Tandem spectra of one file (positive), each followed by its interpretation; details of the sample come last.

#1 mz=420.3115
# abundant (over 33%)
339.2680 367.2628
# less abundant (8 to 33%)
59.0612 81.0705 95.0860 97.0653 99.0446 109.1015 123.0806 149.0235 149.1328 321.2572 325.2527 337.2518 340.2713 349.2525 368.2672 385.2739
By mass alone: 149.1328 C11H17+, 123.0806 C8H11O+, 109.1015 C8H13+, 99.0446 C5H7O2+, 97.0653 C6H9O+, 95.0860 C7H11+. Elutes at 49.1 min.

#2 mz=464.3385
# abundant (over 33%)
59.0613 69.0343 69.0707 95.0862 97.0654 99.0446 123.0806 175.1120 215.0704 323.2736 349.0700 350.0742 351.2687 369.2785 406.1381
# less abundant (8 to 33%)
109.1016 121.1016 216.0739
By mass alone: 123.0806 C8H11O+, 121.1016 C9H13+, 109.1016 C8H13+, 99.0446 C5H7O2+, 97.0654 C6H9O+. Elutes at 49.6 min.

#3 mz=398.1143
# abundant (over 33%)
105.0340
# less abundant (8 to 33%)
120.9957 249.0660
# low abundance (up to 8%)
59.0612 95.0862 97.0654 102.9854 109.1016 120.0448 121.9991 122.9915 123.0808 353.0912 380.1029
By mass alone: 123.0808 C8H11O+, 109.1016 C8H13+, 95.0862 C7H11+. Elutes at 49.5 min.

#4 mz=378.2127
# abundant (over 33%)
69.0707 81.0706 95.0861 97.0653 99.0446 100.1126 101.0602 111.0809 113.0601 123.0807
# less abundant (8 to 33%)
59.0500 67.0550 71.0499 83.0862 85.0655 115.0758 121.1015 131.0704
By mass alone: 131.0704 C6H11O3+, 123.0807 C8H11O+, 121.1015 C9H13+, 115.0758 C6H11O2+, 113.0601 C6H9O2+, 111.0809 C7H11O+, 101.0602 C5H9O2+, 100.1126 C6H14N+, 99.0446 C5H7O2+, 97.0653 C6H9O+, 95.0861 C7H11+. Elutes at 48.5 min.

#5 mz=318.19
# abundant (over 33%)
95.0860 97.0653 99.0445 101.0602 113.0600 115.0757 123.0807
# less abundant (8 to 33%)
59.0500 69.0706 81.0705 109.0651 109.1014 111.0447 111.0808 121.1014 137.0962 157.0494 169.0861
By mass alone: 137.0962 C9H13O+, 123.0807 C8H11O+, 121.1014 C9H13+, 115.0757 C6H11O2+, 113.0600 C6H9O2+, 111.0808 C7H11O+, 111.0447 C6H7O2+, 109.1014 C8H13+, 109.0651 C7H9O+, 101.0602 C5H9O2+, 99.0445 C5H7O2+, 97.0653 C6H9O+, 95.0860 C7H11+. Elutes at 48.4 min.

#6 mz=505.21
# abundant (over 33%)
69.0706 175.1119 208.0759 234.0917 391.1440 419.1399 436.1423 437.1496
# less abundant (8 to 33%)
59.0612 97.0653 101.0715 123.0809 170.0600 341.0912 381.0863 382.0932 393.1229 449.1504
By mass alone: 123.0809 C8H11O+, 101.0715 C4H9N2O+, 97.0653 C6H9O+. Elutes at 49.2 min.

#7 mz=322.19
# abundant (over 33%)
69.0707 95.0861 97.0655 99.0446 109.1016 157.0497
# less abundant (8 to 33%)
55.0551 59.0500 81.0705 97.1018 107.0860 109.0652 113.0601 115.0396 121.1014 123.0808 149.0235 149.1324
By mass alone: 149.1324 C11H17+, 123.0808 C8H11O+, 121.1014 C9H13+, 115.0396 C5H7O3+, 113.0601 C6H9O2+, 109.1016 C8H13+, 109.0652 C7H9O+, 107.0860 C8H11+, 99.0446 C5H7O2+, 97.1018 C7H13+, 95.0861 C7H11+. Elutes at 48.6 min.

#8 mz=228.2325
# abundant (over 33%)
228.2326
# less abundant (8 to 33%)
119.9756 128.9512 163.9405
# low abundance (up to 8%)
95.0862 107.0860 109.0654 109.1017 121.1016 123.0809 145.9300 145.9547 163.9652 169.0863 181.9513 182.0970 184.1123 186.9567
Not annotated. Elutes at 48.8 min.

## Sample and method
Organism: Aspergillus terreus
Instrument: Q Exactive
Title: FAC-MS A terreus
MassIVE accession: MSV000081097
